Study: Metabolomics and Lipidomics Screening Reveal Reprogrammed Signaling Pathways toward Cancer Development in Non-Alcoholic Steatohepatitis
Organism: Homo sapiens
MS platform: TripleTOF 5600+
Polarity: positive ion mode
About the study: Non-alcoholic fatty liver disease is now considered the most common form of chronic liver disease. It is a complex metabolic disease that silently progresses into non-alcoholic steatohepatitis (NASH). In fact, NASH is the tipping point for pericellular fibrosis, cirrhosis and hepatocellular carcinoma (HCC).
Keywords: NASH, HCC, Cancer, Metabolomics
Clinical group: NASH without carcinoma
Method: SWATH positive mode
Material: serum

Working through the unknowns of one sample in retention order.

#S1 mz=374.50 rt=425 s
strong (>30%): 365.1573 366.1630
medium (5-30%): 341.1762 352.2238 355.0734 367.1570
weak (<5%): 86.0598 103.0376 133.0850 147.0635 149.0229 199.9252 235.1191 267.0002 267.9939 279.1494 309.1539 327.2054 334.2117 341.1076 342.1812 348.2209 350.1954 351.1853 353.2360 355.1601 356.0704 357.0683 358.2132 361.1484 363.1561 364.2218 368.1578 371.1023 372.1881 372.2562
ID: Likely siloxane background ion. A better scan would help confirm this. Confidence 0.93.

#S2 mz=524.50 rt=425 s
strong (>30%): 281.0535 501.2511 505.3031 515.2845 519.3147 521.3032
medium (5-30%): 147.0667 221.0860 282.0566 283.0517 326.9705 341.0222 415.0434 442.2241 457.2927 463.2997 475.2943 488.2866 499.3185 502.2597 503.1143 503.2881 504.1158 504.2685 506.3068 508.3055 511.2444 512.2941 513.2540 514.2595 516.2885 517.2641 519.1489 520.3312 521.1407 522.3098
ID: Likely siloxane background ion. A better scan would help confirm this. Confidence 0.93.

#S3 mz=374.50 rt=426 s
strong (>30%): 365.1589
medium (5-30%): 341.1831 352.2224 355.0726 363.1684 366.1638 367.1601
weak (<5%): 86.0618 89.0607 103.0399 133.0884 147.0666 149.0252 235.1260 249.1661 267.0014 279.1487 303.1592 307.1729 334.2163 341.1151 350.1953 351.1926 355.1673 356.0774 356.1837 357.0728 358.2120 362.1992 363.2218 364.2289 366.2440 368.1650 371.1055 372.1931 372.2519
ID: Likely siloxane background ion. A better scan would help confirm this. Confidence 0.93.

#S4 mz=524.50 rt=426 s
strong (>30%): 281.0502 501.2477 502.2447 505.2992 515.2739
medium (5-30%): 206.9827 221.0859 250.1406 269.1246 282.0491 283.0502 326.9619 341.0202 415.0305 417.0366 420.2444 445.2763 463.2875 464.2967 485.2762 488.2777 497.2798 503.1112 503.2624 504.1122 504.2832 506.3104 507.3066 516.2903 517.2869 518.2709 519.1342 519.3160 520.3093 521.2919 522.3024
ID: Likely siloxane background ion. A better scan would help confirm this. Confidence 0.93.

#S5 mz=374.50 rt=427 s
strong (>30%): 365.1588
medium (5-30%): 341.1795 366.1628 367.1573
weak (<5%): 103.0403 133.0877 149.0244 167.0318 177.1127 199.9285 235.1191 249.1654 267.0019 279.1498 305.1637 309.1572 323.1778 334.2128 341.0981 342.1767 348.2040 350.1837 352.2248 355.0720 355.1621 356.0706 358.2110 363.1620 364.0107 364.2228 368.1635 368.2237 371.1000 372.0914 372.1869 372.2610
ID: Likely siloxane background ion. A better scan would help confirm this. Confidence 0.93.

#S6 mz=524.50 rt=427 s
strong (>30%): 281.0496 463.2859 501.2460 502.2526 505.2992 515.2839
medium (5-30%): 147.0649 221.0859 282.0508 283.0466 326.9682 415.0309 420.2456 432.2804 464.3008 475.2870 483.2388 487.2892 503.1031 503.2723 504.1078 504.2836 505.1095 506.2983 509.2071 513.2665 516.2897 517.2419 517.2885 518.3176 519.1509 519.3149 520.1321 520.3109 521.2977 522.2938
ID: Likely siloxane background ion. A better scan would help confirm this. Confidence 0.93.

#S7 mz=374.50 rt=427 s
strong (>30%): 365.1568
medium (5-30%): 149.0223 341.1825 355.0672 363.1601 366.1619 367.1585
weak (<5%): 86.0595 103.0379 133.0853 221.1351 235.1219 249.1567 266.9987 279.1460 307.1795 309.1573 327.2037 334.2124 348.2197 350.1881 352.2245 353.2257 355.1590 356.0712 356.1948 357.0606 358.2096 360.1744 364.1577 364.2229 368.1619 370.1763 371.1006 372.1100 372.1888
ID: Likely siloxane background ion. A better scan would help confirm this. Confidence 0.93.

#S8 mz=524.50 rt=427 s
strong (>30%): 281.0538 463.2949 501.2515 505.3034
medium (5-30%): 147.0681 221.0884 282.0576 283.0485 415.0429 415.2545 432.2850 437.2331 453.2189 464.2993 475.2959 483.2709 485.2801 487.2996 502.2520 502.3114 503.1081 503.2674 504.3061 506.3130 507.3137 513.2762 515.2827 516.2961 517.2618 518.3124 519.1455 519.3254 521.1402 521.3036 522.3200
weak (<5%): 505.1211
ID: Likely siloxane background ion. A better scan would help confirm this. Confidence 0.93.

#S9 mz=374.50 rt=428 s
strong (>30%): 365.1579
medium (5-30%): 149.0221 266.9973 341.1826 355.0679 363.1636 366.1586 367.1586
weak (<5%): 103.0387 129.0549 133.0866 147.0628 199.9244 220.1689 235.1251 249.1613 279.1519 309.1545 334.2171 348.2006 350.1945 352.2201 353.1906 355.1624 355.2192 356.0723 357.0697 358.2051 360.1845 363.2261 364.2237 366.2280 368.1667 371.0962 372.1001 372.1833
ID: Likely siloxane background ion. A better scan would help confirm this. Confidence 0.93.

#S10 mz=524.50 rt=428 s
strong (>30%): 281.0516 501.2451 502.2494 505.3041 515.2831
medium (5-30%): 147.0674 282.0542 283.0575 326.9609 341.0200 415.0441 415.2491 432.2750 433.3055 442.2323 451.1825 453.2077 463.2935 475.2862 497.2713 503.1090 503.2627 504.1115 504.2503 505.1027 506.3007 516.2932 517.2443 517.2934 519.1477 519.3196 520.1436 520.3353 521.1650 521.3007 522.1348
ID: Likely siloxane background ion. A better scan would help confirm this. Confidence 0.93.

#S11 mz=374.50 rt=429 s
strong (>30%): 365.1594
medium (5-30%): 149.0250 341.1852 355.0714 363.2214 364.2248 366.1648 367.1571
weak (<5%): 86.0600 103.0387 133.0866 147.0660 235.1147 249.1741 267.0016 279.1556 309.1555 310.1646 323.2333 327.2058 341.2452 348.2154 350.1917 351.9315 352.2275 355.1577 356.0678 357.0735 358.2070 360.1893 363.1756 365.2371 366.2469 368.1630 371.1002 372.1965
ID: Likely siloxane background ion. A better scan would help confirm this. Confidence 0.93.

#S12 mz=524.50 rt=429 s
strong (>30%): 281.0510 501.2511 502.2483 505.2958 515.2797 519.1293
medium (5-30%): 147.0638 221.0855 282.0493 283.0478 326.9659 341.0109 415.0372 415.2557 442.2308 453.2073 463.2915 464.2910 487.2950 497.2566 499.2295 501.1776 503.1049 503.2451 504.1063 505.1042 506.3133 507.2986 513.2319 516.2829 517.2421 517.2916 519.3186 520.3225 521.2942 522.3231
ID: Likely siloxane background ion. A better scan would help confirm this. Confidence 0.93.

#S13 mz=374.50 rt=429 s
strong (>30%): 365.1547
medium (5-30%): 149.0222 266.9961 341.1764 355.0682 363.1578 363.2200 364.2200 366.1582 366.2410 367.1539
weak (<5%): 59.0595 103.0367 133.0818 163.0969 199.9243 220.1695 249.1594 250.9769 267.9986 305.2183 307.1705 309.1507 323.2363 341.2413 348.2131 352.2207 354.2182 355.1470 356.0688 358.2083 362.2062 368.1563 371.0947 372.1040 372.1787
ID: Likely siloxane background ion. A better scan would help confirm this. Confidence 0.93.

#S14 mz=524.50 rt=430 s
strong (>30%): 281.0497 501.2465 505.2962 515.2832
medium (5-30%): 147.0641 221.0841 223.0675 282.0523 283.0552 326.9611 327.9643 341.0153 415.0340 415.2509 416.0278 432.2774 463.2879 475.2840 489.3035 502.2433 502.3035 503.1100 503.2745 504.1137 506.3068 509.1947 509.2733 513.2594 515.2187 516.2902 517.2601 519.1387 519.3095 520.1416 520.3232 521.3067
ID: Likely siloxane background ion. A better scan would help confirm this. Confidence 0.93.

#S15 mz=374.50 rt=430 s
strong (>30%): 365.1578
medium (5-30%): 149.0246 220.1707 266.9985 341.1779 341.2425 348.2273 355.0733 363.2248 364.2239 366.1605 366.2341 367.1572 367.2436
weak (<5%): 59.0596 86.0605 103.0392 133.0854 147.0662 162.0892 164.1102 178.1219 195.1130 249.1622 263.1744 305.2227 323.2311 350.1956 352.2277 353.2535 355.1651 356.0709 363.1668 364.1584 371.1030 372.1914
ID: Likely siloxane background ion. A better scan would help confirm this. Confidence 0.93.
